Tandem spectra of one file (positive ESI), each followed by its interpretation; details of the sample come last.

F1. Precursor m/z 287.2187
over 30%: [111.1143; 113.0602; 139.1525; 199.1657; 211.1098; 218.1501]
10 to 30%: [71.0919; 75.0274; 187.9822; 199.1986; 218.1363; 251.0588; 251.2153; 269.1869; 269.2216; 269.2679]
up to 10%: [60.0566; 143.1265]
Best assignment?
Tentative composition C16H31O4+. This scan alone may not settle the call. RT = 18.1 min

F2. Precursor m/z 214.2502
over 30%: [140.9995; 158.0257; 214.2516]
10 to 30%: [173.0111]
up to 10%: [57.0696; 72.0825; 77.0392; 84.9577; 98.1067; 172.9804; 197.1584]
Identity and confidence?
Tentative composition C14H32N+. RT = 18.3 min

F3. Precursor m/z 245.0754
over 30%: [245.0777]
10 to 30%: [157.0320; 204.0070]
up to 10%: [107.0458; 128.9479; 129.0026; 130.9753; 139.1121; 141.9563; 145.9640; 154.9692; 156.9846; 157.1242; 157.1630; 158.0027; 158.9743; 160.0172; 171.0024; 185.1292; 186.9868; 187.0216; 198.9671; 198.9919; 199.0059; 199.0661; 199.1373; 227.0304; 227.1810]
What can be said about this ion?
Not annotated. RT = 17.3 min

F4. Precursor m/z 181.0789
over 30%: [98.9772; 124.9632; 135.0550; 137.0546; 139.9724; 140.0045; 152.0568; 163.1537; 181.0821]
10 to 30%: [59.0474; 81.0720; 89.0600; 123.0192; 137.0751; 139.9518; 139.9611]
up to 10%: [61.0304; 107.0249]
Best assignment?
No annotation. RT = 18.3 min

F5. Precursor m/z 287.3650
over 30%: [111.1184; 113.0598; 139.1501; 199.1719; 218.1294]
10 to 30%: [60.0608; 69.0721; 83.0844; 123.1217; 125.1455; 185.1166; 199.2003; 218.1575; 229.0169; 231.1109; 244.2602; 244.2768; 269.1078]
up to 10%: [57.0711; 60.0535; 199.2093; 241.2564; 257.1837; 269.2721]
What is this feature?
Fragments with one fitting formula: 83.0844 C6H11+. RT = 17.5 min

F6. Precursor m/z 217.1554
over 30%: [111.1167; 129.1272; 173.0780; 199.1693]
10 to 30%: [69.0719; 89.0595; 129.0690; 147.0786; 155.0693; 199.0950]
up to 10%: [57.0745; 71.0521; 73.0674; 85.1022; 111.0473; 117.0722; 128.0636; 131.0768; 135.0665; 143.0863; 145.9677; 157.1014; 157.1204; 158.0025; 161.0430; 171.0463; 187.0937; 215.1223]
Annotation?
Fragments with one fitting formula: 111.1167 C8H15+, 89.0595 C4H9O2+, 69.0719 C5H9+. RT = 18.2 min

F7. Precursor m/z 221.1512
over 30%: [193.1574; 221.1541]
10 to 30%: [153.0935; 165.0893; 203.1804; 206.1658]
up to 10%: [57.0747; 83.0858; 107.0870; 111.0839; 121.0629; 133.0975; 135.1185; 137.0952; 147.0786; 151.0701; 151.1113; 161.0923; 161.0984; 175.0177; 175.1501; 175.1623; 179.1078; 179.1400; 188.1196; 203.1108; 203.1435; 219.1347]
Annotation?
Ion formula C14H21O2+; adduct and structure open. This scan alone may not settle the call. RT = 17.8 min

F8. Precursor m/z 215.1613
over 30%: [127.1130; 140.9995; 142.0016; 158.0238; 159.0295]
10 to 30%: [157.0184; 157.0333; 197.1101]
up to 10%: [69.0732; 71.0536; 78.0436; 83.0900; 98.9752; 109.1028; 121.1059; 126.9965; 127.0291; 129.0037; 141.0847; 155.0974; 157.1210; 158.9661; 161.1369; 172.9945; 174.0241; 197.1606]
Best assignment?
Tentative composition C12H23O3+. This scan alone may not settle the call. RT = 18.1 min

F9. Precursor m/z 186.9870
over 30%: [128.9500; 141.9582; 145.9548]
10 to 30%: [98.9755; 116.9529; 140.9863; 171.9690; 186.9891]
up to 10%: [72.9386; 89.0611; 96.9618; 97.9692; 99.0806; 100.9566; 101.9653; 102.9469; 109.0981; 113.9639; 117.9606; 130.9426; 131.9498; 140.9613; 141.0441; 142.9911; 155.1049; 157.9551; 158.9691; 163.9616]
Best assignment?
Reads as inorganic or metal-containing ion. RT = 18.0 min

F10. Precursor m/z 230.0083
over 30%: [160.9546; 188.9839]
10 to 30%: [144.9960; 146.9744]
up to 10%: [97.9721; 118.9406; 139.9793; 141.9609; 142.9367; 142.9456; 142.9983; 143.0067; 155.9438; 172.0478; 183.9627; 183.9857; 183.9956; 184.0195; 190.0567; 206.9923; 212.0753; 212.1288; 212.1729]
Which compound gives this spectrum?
Reads as inorganic or metal-containing ion. RT = 18.0 min

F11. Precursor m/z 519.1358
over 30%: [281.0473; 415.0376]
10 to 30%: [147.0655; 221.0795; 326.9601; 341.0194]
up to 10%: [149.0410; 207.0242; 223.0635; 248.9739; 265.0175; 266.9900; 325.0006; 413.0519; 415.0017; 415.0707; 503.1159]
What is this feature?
Reads as siloxane background ion. RT = 18.3 min

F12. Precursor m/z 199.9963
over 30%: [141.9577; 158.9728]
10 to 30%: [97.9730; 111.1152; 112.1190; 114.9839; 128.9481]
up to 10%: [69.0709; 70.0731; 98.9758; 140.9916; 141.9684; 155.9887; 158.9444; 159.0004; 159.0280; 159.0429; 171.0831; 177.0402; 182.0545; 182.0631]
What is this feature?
Not annotated. RT = 18.1 min

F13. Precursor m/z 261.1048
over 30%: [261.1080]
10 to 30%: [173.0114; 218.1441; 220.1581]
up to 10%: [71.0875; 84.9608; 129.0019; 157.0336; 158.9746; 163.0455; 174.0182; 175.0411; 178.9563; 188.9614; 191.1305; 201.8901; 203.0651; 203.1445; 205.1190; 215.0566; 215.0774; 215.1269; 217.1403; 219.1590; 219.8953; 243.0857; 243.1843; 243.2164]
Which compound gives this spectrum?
Fragments with one fitting formula: 71.0875 C5H11+. RT = 16.8 min

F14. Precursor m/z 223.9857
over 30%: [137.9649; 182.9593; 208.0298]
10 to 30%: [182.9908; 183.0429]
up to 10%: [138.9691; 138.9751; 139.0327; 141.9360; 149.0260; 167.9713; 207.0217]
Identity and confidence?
Reads as inorganic or metal-containing ion. RT = 18.4 min

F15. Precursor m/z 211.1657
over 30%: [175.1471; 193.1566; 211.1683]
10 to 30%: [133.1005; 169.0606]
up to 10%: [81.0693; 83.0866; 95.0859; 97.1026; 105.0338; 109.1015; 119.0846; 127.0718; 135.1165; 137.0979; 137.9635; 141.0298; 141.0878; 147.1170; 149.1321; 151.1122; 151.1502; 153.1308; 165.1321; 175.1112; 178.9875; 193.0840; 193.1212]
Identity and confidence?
Tentative formulas, best first: C11H24NaO2+ (63% of fragment height). Mass differences fit H2O to 193.1566. RT = 17.4 min

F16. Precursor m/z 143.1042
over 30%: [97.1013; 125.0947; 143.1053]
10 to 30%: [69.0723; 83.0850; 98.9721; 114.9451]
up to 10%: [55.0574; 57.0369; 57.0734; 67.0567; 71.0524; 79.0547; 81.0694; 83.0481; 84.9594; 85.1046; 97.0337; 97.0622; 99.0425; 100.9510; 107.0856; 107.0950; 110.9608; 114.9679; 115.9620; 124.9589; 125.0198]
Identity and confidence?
Mass differences fit H2O to 125.0947. Fragments with one fitting formula: 83.0850 C6H11+. RT = 16.5 min

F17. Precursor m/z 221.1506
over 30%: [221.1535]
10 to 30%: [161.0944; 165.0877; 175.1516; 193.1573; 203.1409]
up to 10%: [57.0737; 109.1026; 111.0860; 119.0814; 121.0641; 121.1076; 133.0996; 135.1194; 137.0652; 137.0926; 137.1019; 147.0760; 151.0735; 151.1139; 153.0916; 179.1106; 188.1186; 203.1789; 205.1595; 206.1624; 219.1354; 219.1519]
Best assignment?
Ion formula C14H21O2+; adduct and structure open. This scan alone may not settle the call. RT = 18.2 min

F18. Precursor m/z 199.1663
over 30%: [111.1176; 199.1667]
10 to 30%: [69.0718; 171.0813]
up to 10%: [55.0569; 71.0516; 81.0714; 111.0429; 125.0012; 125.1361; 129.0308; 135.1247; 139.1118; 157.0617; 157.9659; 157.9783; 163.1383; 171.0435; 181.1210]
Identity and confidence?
Unassigned. RT = 17.8 min

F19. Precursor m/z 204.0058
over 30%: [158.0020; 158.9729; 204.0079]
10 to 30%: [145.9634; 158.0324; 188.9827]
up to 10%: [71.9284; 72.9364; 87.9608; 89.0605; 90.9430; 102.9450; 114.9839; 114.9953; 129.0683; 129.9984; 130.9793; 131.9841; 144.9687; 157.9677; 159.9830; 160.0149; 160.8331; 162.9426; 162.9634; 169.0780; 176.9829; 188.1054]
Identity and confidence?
Reads as inorganic or metal-containing ion. RT = 17.8 min

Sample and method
Mass spectrometer: TripleTOF 5600
Method: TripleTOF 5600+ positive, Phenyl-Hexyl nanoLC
Run type: blank
Title: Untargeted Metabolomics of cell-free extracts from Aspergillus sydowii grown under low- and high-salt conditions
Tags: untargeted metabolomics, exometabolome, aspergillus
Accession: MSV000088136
